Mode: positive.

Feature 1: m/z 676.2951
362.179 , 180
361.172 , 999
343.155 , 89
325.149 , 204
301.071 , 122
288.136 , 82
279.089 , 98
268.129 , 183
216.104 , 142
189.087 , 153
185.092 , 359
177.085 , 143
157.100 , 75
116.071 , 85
Low-mass fragments fit 157.100 C12H13+, 116.071 C5H10NO2+. No formula scored well. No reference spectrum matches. tR 2.5 min.

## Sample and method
Organism or sample type: Mus musculus
Acquired on: impact
Study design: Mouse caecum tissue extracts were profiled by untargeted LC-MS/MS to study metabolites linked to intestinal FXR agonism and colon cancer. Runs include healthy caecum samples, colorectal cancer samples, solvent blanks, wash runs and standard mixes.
Sample: health: healthy; material: caecum tissue; extract: methanol-water (1:1); method: C18 RP-UHPLC, Bruker Maxis Impact, positive ESI
Data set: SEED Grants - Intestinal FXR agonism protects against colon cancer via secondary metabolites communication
Keywords: SEED Grants, Mouse, GNPS, Metabolomics
Repository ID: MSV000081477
